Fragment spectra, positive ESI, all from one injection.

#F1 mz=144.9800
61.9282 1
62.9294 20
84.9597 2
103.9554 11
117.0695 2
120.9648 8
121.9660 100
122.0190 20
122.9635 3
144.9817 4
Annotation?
Likely inorganic or metal-containing ion. Confidence 0.80. RT = 7.1 min

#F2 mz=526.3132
55.0547 2
57.0337 2
57.0703 19 C4H9+
60.0447 15 C2H6NO+
67.0545 4
69.0702 5 C5H9+
71.0857 21 C5H11+
81.0700 9 C6H9+
83.0856 5 C6H11+
85.1013 9 C6H13+
86.0965 3
88.0392 69 C3H6NO2+
95.0855 16 C7H11+
97.1013 6 C7H13+
98.9841 12 H4O4P+
104.1069 15 C5H14NO+
105.1102 4
106.0497 37 C3H8NO3+
109.1010 7 C8H13+
111.1166 1
123.1168 6 C9H15+
124.9996 1
155.0102 39 C3H8O5P+
173.0204 9 C3H10O6P+
184.0728 14 C5H15NO4P+
185.0764 4
267.2685 2
308.2946 2
341.3047 100 C21H41O3+
342.3083 11
354.2984 10 C21H40NO3+
395.6528 1
421.2704 9 C21H42O6P+
447.3461 1
Which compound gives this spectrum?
A weak lead: LPS 18:0, C24H48NO9P, [M+H]+. Confidence 0.69. RT = 7.1 min

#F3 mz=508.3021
53.9819 3
83.0855 3
88.0393 100 C3H6NO2+
97.1015 3
104.1073 16 C5H14NO+
155.0100 27 C3H8O5P+
184.0750 3
404.0525 4
Which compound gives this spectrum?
Ion formula probably C24H47NO8P+. Class: Glycerophospholipids. Confidence 0.81. RT = 7.1 min

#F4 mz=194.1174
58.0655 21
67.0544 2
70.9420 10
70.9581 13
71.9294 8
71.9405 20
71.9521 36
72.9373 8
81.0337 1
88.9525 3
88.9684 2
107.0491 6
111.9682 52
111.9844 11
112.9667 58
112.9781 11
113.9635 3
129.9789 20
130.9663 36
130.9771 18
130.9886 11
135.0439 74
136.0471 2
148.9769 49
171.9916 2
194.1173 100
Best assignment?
Tentatively (4-carboxyphenyl)methyl-trimethylazanium, C[N+](C)(C)Cc1ccc(C(=O)O)cc1 (C11H16NO2, [M]+). Much of the strong signal is not assigned to this ion. RT = 7.2 min

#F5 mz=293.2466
52.9438 3
55.0546 5 C4H7+
67.0545 72 C5H7+
68.0579 3
69.0701 16 C5H9+
79.0541 6 C6H7+
81.0699 100 C6H9+
81.9658 4
91.9131 4
93.0697 17 C7H9+
95.0854 87 C7H11+
97.0245 4
97.1009 4 C7H13+
105.0696 5 C8H9+
107.0853 7 C8H11+
109.1010 48 C8H13+
121.1011 8 C9H13+
122.0165 4
123.0807 6 C8H11O+
123.1167 25 C9H15+
131.0853 5 C10H11+
133.1007 6 C10H13+
135.1166 6 C10H15+
137.0954 4 C9H13O+
137.1328 5 C10H17+
149.1327 5 C11H17+
163.1473 7 C12H19+
173.1315 5
177.1268 5 C12H17O+
177.1646 5
243.2103 7 C18H27+ loss of CH6O2
249.8193 4
261.2204 9 C18H29O+ loss of CH4O
293.2461 27 precursor
Annotation?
A weak lead: FA 18:3 methyl ester, C19H32O2, [M+H]+. Confidence 0.53. RT = 7.2 min

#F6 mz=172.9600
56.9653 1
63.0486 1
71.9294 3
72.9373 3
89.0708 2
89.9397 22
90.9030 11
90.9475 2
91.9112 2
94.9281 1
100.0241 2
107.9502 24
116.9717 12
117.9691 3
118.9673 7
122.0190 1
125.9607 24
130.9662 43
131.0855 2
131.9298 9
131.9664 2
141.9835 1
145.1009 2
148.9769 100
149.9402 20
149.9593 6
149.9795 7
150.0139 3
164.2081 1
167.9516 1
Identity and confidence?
Likely inorganic or metal-containing ion. Confidence 0.80. RT = 7.2 min

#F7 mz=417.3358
57.0702 9 C4H9+
81.0700 7 C6H9+
86.0958 7
95.0855 7 C7H11+
97.0646 45 C6H9O+
109.0647 27 C7H9O+
109.1012 100 C8H13+
109.8671 7
127.1119 9 C8H15O+
145.1216 6 C8H17O2+
184.0728 24
273.2202 6 C19H29O+
417.3349 39 precursor
Best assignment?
C27H45O3+; most likely C27H44O3 as [M+H]+. No structure assigned. Confidence 0.83. RT = 7.0 min.
Ranked candidates for C27H44O3 [M+H]+: CC(C(O)CCC(C)(C)O)C1CCC2C3CCC4=CC(=O)CCC4(C)C3CCC12C, p=0.08; 20,22-Dihydroxycholest-4-en-3-one, CC(C)CCC(O)C(C)(O)C1CCC2C3CCC4=CC(=O)CCC4(C)C3CCC21C, p=0.07; CC(CCCC(C)C1CCC2C3CCC4=CC(=O)CCC4(C)C3CCC12C)C(O)O, p=0.04; CC(CCCC(C)(O)CO)C1CCC2C3CCC4=CC(=O)CCC4(C)C3CCC12C, p=0.04; none of these, p=0.77

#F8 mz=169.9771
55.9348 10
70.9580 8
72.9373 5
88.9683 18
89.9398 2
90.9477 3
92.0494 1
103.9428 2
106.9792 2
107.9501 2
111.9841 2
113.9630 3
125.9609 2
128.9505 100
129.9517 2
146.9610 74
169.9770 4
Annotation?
Likely inorganic or metal-containing ion. Confidence 0.80. RT = 7.2 min

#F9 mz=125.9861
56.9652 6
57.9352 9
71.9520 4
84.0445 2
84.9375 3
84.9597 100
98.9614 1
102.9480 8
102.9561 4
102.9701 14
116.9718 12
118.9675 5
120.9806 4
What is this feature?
Likely inorganic or metal-containing ion. Confidence 0.80. RT = 7.1 min

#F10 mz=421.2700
57.0703 14 C4H9+
71.0857 32 C5H11+
81.0699 13 C6H9+
93.0695 8 C7H9+
95.0387 8
95.0851 15 C7H11+
97.1010 8 C7H13+
98.9840 34 H4O4P+
155.0105 100 C3H8O5P+
311.6635 8
319.8286 9
324.7369 7
What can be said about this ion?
Ion formula probably C21H42O6P+. Confidence 0.74. RT = 7.2 min.
Ranked candidates for C21H41O6P [M+H]+: CPA(18:0/0:0), CCCCCCCCCCCCCCCCCC(=O)OCC1COP(=O)(O)O1, p=0.41; none of these, p=0.59

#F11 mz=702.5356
82.8803 2
87.0442 5 C4H7O2+
89.0597 100 C4H9O2+
91.9120 2
99.9236 2
133.0857 63 C6H13O3+
177.1128 15 C8H17O4+
184.0734 3
215.0122 2
495.2508 3
661.6005 3
What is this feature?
C35H76NO12+; most likely C35H72O12 as [M+NH4]+. No structure assigned. Confidence 0.85. RT = 7.2 min.
Ranked candidates for C35H72O12 [M+NH4]+: CCCCCCCCCCCCCOCCOCCOCCOCCOCCOCCOCCOCCOCCOCCOCCO, p=0.46; CC(C)CCCCCCCCCCOCCOCCOCCOCCOCCOCCOCCOCCOCCOCCOCCO, p=0.04; none of these, p=0.50

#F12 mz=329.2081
69.0702 8 C5H9+
79.0542 9 C6H7+
81.0699 14 C6H9+
83.0858 10 C6H11+
97.1012 7 C7H13+
107.0855 9 C8H11+
109.1014 8 C8H13+
113.9684 7
117.0695 10 C9H9+
121.1011 28 C9H13+
131.0857 28 C10H11+
135.1165 12 C10H15+
139.0770 8
145.1012 11 C11H13+
149.1328 10 C11H17+
215.0813 7
329.2082 100 precursor
What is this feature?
Ion formula probably C19H30NaO3+. A better scan would help confirm this. Confidence 0.82. RT = 7.1 min.
Ranked candidates for C19H30O3 [M+Na]+: Oxandrolone, CC12COC(=O)CC1CCC1C2CCC2(C)C1CCC2(C)O, p=0.33; none of these, p=0.67

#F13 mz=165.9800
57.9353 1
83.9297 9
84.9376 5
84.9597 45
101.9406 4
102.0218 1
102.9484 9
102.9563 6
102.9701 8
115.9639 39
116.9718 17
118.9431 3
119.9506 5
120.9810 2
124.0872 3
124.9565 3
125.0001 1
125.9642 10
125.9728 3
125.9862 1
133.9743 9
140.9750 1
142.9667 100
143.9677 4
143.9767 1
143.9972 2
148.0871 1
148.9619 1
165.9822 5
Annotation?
Likely inorganic or metal-containing ion. Confidence 0.80. RT = 7.1 min

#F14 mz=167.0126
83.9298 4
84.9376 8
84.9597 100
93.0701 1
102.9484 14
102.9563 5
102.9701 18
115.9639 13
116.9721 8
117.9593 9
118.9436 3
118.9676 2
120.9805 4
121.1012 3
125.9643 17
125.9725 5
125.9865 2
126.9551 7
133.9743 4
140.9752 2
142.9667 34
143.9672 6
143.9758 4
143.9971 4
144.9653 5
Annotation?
Likely inorganic or metal-containing ion. Confidence 0.80. RT = 7.1 min

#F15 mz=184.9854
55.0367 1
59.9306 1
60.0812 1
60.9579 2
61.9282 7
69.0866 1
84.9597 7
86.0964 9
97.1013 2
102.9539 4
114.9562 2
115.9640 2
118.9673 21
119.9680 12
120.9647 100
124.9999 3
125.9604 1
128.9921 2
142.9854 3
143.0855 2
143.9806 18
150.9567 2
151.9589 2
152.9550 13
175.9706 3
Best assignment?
Likely inorganic or metal-containing ion. Confidence 0.80. RT = 7.1 min

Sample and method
Organism or sample type: Mus musculus
Mass spectrometer: Q Exactive
Study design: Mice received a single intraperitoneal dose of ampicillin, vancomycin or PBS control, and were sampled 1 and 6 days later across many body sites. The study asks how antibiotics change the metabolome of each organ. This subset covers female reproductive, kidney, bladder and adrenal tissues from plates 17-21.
Extract: methanol-water (1:1)
Material: ovary
Method: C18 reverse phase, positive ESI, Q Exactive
Sex: female
Project: ABX 3D Mouse Plates 17-21
Repository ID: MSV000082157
